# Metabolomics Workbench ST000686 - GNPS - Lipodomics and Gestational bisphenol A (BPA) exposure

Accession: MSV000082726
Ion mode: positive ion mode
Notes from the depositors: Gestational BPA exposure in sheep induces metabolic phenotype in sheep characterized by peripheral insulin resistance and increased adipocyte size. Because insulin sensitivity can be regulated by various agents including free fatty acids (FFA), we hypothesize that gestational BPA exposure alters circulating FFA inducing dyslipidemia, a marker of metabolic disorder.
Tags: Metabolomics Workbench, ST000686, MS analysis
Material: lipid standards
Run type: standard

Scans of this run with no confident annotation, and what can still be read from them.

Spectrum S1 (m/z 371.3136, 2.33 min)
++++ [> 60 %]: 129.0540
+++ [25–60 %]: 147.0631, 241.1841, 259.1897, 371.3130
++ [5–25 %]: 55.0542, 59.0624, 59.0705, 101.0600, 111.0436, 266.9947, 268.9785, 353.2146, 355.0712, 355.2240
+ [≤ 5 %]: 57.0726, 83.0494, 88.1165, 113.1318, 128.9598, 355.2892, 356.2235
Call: Likely Di(2-ethylhexyl) adipate, CCCCC(CC)COC(=O)CCCCC(=O)OCC(CC)CCCC (C22H42O4, [M+H]+). Class: Fatty Acyls. This scan alone may not settle the call.
Peak formulas, by exact mass: 55.0542: C4H7+ | 83.0494: C5H7O+ | 101.0600: C5H9O2+ | 111.0436: C6H7O2+ | 129.0540: C6H9O3+ | 259.1897: C14H27O4+ (C8H16 lost) | 371.3130: C22H43O4+ precursor
Chance of each structure for C22H42O4 [M+H]+: Di(2-ethylhexyl) adipate, CCCCC(CC)COC(=O)CCCCC(=O)OCC(CC)CCCC (82%) | Dioctyl adipate, CCCCCCCCOC(=O)CCCCC(=O)OCCCCCCCC (3%) | other (15%)

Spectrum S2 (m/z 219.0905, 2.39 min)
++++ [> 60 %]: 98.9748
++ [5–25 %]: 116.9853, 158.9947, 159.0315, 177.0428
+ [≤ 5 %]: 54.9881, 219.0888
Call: Likely metal adduct ion.

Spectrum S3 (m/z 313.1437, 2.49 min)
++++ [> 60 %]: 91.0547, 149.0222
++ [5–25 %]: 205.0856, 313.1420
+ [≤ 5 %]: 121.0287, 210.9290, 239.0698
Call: [M+H]+ of C19H20O4; probably Benzyl butyl phthalate, CCCCOC(=O)c1ccccc1C(=O)OCc1ccccc1 or a near isomer. Class: Benzene and substituted derivatives.
Peak formulas, by exact mass: 91.0547: C7H7+ | 149.0222: C8H5O3+ (C11H16O lost) | 205.0856: C12H13O3+ (C7H8O lost) | 313.1420: C19H21O4+ precursor
Chance of each structure for C19H20O4 [M+H]+: Benzyl butyl phthalate, CCCCOC(=O)c1ccccc1C(=O)OCc1ccccc1 (48%) | other (52%)

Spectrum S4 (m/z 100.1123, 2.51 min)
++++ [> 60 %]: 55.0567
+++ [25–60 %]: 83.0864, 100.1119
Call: The ion is C6H14N+. Some main peaks are unassigned, so the spectrum may be mixed.

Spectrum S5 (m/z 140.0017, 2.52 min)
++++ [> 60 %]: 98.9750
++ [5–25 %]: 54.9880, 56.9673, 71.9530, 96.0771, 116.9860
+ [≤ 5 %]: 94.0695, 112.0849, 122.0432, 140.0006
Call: Likely inorganic or metal-containing ion.

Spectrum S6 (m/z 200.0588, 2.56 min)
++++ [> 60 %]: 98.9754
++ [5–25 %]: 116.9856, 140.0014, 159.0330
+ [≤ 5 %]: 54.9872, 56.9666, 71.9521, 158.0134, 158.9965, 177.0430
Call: Probably not a sample metabolite as such: calcium adduct ion, CaC7H14NO3+.

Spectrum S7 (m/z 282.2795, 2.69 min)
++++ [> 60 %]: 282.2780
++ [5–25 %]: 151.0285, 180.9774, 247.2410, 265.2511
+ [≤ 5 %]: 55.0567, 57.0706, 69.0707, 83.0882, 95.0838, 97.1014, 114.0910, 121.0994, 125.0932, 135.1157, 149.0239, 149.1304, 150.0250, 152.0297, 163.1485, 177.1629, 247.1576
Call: Tentative composition C18H36NO+.

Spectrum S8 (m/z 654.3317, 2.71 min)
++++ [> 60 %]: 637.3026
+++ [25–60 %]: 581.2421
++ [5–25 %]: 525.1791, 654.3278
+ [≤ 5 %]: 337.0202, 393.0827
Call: Tentative composition C33H54NO8P2+.
Peak formulas, by exact mass: 525.1791: C25H35O8P2+ (C8H19N lost) | 581.2421: C29H43O8P2+ (C4H11N lost) | 637.3026: C33H51O8P2+ (NH3 lost) | 654.3278: C33H54NO8P2+ precursor
Chance of each structure for C33H50O8P2 [M+NH4]+: CC(C)(C)c1ccc(OP2(=O)OCC3(CO2)COP(=O)(Oc2ccc(C(C)(C)C)cc2C(C)(C)C)OC3)c(C(C)(C)C)c1 (38%) | other (62%)

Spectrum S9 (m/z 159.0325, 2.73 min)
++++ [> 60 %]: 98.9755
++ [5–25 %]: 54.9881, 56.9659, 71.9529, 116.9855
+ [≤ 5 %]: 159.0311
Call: Likely inorganic or metal-containing ion.

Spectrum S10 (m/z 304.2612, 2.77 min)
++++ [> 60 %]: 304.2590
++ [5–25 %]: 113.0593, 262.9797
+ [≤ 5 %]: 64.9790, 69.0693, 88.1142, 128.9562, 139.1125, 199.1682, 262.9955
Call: The ion is C18H35NNaO+. Another ion of the same compound would help confirm this.

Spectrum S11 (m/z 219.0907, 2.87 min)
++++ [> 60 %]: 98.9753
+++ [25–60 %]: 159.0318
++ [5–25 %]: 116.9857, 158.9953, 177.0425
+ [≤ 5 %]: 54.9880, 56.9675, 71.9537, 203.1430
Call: Likely metal adduct ion.

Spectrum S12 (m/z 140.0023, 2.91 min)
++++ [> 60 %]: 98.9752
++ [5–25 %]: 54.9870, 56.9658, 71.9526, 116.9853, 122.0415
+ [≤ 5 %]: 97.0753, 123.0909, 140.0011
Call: Likely inorganic or metal-containing ion.

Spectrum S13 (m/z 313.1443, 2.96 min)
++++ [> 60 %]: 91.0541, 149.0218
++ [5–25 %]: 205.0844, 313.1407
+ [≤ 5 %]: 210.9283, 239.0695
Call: [M+H]+ of C19H20O4; probably Benzyl butyl phthalate, CCCCOC(=O)c1ccccc1C(=O)OCc1ccccc1 or a near isomer. Class: Benzene and substituted derivatives.
Peak formulas, by exact mass: 91.0541: C7H7+ | 149.0218: C8H5O3+ (C11H16O lost) | 205.0844: C12H13O3+ (C7H8O lost) | 313.1407: C19H21O4+ precursor
Chance of each structure for C19H20O4 [M+H]+: Benzyl butyl phthalate, CCCCOC(=O)c1ccccc1C(=O)OCc1ccccc1 (48%) | other (52%)

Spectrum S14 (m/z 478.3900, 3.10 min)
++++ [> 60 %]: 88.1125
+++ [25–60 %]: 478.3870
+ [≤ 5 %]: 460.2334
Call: Tentative composition C29H52NO4+.
Peak formulas, by exact mass: 88.1125: C5H14N+ | 478.3870: C29H52NO4+ precursor

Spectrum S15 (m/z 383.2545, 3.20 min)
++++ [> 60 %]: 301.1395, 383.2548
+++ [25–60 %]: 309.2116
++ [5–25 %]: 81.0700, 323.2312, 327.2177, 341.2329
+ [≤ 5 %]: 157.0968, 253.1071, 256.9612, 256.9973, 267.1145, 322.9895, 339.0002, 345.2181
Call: Tentative composition C20H40KO4+. Another ion of the same compound would help confirm this.

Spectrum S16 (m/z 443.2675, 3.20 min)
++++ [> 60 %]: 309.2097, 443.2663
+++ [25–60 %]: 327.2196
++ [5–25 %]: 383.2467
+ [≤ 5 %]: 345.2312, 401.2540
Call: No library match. Candidate ion formulas, none certain: C20H45O6P2+ (100% of fragment height). Mass differences fit C2H4O2 to 383.2467.

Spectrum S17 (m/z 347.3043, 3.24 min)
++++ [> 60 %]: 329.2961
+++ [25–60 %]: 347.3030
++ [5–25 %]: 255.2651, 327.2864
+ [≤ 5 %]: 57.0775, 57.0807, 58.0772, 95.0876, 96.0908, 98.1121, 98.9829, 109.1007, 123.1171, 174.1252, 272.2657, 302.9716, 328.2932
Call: Tentative composition C22H39N2O+.
Peak formulas, by exact mass: 329.2961: C22H37N2+ (H2O lost) | 347.3030: C22H39N2O+ precursor
Chance of each structure for C22H38N2O [M+H]+: CN1N(C)C12CCC1(C)C(CCC3C1CCC1(C)C3CCC1(C)O)C2 (5%) | 1-(4-phenylpiperazin-1-yl)dodecan-2-ol, CCCCCCCCCCC(O)CN1CCN(c2ccccc2)CC1 (5%) | other (90%)

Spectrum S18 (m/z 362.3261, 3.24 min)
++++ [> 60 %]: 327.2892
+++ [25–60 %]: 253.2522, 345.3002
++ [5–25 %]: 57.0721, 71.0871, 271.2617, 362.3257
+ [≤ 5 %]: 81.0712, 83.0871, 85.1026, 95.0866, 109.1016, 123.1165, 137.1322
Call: Probably MG 17:0, C20H40O4, as [M+NH4]+.
Peak formulas, by exact mass: 253.2522: C17H33O+ (C3H11NO3 lost) | 271.2617: C17H35O2+ (C3H9NO2 lost) | 327.2892: C20H39O3+ (H2O + NH3 lost) | 345.3002: C20H41O4+ (NH3 lost) | 362.3257: C20H44NO4+ precursor

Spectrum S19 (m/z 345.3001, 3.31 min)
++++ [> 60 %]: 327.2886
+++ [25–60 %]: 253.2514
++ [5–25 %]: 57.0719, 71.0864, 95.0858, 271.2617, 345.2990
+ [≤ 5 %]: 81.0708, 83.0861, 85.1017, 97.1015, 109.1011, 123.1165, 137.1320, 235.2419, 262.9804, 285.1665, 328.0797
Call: A weak lead: MG 17:0, C20H40O4, [M+H]+.
Peak formulas, by exact mass: 71.0864: C5H11+ | 85.1017: C6H13+ | 95.0858: C7H11+ | 253.2514: C17H33O+ (C3H8O3 lost) | 271.2617: C17H35O2+ (C3H6O2 lost) | 327.2886: C20H39O3+ (H2O lost) | 345.2990: C20H41O4+ precursor

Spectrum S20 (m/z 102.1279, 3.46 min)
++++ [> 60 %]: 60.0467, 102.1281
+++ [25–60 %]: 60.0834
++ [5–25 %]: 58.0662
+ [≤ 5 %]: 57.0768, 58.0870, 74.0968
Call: Tentative composition C6H16N+.

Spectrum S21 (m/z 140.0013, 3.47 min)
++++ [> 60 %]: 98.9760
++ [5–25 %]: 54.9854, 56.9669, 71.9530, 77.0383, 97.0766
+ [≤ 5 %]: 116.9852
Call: Likely inorganic or metal-containing ion.

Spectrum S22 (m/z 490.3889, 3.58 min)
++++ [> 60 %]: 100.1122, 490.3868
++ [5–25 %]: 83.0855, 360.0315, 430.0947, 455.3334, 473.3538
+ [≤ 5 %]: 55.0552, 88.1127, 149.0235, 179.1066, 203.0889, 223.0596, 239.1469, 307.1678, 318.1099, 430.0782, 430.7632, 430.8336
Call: Likely formula C30H51NO4 ([M+H]+, ion C30H52NO4+). This scan alone may not settle the call.
Peak formulas, by exact mass: 83.0855: C6H11+ | 100.1122: C6H14N+ | 149.0235: C8H5O3+ | 179.1066: C11H15O2+ | 490.3868: C30H52NO4+ precursor
